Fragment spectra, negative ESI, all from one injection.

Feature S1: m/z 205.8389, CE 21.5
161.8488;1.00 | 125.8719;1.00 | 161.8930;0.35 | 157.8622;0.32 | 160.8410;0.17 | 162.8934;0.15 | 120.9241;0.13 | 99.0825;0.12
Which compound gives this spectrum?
Reads as inorganic or metal-containing ion. (p = 0.80). Retention time: 2427 s.

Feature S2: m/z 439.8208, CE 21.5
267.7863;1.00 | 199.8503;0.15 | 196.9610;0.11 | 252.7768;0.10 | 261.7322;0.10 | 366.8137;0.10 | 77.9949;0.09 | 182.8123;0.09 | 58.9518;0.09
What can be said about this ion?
Reads as inorganic or metal-containing ion. (p = 0.65). Retention time: 1978 s.

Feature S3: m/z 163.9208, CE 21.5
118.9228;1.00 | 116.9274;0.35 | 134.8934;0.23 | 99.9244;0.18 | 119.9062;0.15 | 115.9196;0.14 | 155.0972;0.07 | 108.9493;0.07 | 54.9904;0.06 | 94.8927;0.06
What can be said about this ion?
Reads as inorganic or metal-containing ion. (p = 0.80). Retention time: 414 s.

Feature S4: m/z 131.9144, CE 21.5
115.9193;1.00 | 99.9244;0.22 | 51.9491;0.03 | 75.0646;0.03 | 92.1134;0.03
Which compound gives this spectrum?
Reads as inorganic or metal-containing ion. (p = 0.65). Retention time: 1845 s.

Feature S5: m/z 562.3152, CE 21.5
502.2944;1.00 <C25H45NO7P- (loss of C2H4O2)> | 277.2175;0.60 <C18H29O2-> | 69.9363;0.32 | 277.1900;0.05
What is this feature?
Likely formula C26H48NO7P ([M+HCOO]-, ion C27H49NO9P-). (p = 0.90). Retention time: 78 s.

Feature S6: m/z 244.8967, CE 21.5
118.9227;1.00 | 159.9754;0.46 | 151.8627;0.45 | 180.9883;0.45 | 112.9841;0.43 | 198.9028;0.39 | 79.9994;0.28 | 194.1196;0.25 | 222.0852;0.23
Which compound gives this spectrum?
Reads as inorganic or metal-containing ion. (p = 0.65). Retention time: 1725 s.

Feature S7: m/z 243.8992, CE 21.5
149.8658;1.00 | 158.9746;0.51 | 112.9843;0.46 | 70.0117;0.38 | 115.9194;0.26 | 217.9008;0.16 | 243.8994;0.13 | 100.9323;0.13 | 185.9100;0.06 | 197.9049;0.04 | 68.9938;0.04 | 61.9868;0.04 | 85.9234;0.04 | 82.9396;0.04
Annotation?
Reads as inorganic or metal-containing ion. (p = 0.65) The spectrum may be mixed. Retention time: 1724 s.

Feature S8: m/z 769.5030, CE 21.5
769.5031;1.00 <precursor> | 279.2329;0.92 <C18H31O2-> | 152.9941;0.07 | 489.2610;0.05 <C24H42O8P-> | 717.7998;0.04 | 511.8580;0.04 | 609.9635;0.04 | 314.3673;0.04 | 220.0042;0.04 | 516.3707;0.04
Which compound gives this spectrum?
Likely formula C42H75O10P ([M-H]-, ion C42H74O10P-). Class: Glycerophospholipids. A better scan would help confirm this. (p = 0.93). Retention time: 650 s.

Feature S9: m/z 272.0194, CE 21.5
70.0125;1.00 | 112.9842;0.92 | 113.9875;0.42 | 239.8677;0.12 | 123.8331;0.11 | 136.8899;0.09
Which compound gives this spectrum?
Reads as inorganic or metal-containing ion. (p = 0.65). Retention time: 1784 s.

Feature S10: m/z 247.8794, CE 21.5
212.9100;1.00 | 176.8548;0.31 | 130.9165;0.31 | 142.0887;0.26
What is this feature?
Reads as inorganic or metal-containing ion. (p = 0.65). Retention time: 2442 s.

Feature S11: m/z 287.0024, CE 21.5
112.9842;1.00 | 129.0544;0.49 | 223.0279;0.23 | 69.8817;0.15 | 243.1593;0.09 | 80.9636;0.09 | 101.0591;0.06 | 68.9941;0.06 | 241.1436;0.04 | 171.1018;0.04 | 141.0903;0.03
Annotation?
Reads as inorganic or metal-containing ion. A better scan would help confirm this. (p = 0.78) The spectrum may be mixed. Retention time: 63 s.

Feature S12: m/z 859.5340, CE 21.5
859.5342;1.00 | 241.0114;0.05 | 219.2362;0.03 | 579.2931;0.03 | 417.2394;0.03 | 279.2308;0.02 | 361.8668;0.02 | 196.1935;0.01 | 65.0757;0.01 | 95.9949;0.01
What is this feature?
Ion formula C45H80O13P-; adduct and structure open. Retention time: 720 s.

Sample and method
Organism: Solanum lycopersicum
Instrument: Thermo Q Exactive Plus Orbitrap
Material: roots
Extract: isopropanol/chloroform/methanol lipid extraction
Strain: Moneymaker
Treatment: control (no waterlogging)
Method: C30 reversed phase, negative mode
Sample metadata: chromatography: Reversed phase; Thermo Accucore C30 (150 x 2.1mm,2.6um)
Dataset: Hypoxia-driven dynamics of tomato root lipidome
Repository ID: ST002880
